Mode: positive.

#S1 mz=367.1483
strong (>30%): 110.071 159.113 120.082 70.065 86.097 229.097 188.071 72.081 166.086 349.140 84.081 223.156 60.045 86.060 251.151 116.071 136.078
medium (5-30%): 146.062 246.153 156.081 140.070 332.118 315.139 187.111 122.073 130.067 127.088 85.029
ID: Likely formula C17H22N2O7 ([M+H]+, ion C17H23N2O7+). A better scan would help confirm this. It comes off at 1.1 min.
Assigned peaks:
- 349.140 C17H21N2O6+
- 229.097 C13H13N2O2+
- 223.156 C13H21NO2+•
- 188.071 C11H10NO2+
- 187.111 C13H15O+
- 166.086 C9H12NO2+
- 159.113 C7H15N2O2+
- 156.081 C11H10N+
- 140.070 C7H10NO2+
- 122.073 C8H10O+•
- 116.071 C5H10NO2+
- 86.097 C5H12N+
- 86.060 C4H8NO+
- 85.029 C4H5O2+
- 84.081 C5H10N+
- 72.081 C4H10N+
- 70.065 C4H8N+
- 60.045 C2H6NO+

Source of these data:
Species: Mus musculus
MS platform: Q-Exactive
Preparation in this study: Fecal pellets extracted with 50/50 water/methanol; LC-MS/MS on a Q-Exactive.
Genotype: LDLR knockout
Latitude and longitude as deposited: 32.84 N, 117.26 W
Medium: high-fat diet
Cage: 12
Dose: 4 weeks
Setting: On counter
Time: collection 7
Treatment: room air control
Material: feces
Extract: 50/50 water/methanol
Dataset: Mouse Fecal Metabolites
Accession: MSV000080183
